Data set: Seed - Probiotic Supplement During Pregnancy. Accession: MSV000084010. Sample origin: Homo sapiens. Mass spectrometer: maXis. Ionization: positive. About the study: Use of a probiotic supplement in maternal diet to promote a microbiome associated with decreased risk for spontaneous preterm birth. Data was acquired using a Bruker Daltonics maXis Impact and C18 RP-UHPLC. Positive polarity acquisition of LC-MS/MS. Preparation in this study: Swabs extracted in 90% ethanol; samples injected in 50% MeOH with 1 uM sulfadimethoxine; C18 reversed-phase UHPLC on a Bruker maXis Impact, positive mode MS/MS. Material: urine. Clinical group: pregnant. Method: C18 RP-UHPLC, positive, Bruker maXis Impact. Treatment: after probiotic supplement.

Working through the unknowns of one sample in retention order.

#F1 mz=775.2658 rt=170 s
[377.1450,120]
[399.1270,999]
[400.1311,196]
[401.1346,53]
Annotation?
Tentatively Riboflavin, Cc1cc2nc3c(=O)[nH]c(=O)nc-3n(CC(O)C(O)C(O)CO)c2cc1C or a related isomer (C17H20N4O6, [2M+Na]+). Another ion of the same compound would help confirm this.

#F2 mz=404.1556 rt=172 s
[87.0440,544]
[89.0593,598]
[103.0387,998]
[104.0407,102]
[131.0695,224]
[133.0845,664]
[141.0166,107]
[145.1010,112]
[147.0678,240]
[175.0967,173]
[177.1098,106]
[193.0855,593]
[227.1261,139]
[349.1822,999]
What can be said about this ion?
Low-mass fragments fit 145.1010 C11H13+, 103.0387 C4H7O3+, 89.0593 C4H9O2+, 87.0440 C4H7O2+. Often a marker: 89.0593 (polyethylene glycol unit); isomers are possible. Formula: undetermined. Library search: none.

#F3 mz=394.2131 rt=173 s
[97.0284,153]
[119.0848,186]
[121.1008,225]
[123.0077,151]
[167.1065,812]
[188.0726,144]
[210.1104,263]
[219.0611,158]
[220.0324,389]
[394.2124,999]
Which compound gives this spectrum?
Low-mass fragments fit 167.1065 C10H15O2+, 121.1008 C9H13+, 119.0848 C9H11+, 97.0284 C5H5O2+. Formula: undetermined. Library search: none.

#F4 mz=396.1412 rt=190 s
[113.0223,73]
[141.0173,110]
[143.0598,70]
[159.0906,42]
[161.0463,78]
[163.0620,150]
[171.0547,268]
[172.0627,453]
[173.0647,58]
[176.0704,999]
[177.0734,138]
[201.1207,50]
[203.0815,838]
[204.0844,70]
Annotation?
Low-mass fragments fit 143.0598 C9H7N2+. Tentative formulas, best first: C18H18N7O4+, score 0.13. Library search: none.

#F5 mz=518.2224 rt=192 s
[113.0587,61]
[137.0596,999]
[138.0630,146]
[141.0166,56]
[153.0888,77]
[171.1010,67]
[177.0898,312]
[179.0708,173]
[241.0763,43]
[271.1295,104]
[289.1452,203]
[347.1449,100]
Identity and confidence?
Low-mass fragments fit 171.1010 C9H15O3+, 137.0596 C8H9O2+. Formula: undetermined. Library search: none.

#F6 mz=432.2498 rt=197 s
[110.0711,481] [C5H8N3+]
[137.0593,783] [C8H9O2+]
[138.0592,61]
[151.0726,63]
[156.0762,412] [C6H10N3O2+]
[163.0759,62]
[179.0677,176] [C8H9N3O2+•]
[221.0795,94] [C12H13O4+]
[237.1500,104] [C17H19N+•]
[239.0931,126] [C15H13NO2+•]
[386.2455,280]
[387.2479,152]
[388.2564,65]
[432.2497,999] [C23H34N3O5+ (precursor)]
What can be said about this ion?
Tentative composition C23H34N3O5+.
Possible structures for C23H33N3O5 [M+H]+ (probability): COc1cc(CCCCCCCCCC(=O)NC(Cc2cnc[nH]2)C(=O)O)ccc1O (in silico) (6%) | O=C(CCCCCCCCCCc1ccc(O)c(O)c1)NC(Cc1cnc[nH]1)C(=O)O (in silico) (3%) | CCCCCC(CC(=O)CCc1ccc(O)c(OC)c1)n1cnc(CC(N)C(=O)O)c1 (in silico) (3%) | other (88%)

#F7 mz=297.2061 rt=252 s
[85.0283,999] [C4H5O2+]
[99.0446,74] [C5H7O2+ (C12H22O2 lost)]
[103.0543,47] [C8H7+ (C9H22O4 lost)]
[131.0491,181] [C9H7O+ (C8H22O3 lost)]
[137.0592,377] [C8H9O2+ (C9H20O2 lost)]
[138.0630,87]
[139.1118,89] [C9H15O+ (C8H14O3 lost)]
[144.1014,137]
[145.0634,64] [C10H9O+ (C7H20O3 lost)]
[157.0487,97] [C7H9O4+ (C10H20 lost)]
[157.1228,116] [C9H17O2+ (C8H12O2 lost)]
[163.0750,136] [C10H11O2+ (C7H18O2 lost)]
[177.0909,53]
[241.1432,223] [C13H21O4+ (C4H8 lost)]
What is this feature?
Tentative composition C17H29O4+. Another ion of the same compound would help confirm this.

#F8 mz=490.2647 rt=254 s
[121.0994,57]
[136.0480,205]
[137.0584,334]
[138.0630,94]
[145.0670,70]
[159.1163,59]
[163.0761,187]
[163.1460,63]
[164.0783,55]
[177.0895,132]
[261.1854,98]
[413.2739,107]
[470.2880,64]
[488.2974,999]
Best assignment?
Tentative composition C23H40NO10+. Another ion of the same compound would help confirm this. Some main peaks are unassigned, so the spectrum may be mixed.

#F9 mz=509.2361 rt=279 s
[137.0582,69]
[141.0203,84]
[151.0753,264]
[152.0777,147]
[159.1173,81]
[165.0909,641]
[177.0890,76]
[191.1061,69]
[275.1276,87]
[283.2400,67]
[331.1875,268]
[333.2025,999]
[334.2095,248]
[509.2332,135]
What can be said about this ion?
Precursor loses C6H8O6 to 333.2025. Low-mass fragments fit 165.0909 C10H13O2+, 151.0753 C9H11O2+. Formula: undetermined. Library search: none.

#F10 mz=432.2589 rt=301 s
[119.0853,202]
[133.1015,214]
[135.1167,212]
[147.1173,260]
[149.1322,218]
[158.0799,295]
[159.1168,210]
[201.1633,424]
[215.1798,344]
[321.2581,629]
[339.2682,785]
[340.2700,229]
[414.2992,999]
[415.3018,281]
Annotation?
Low-mass fragments fit 159.1168 C12H15+, 149.1322 C11H17+, 135.1167 C10H15+, 133.1015 C10H13+, 119.0853 C9H11+. Formula: undetermined. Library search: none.
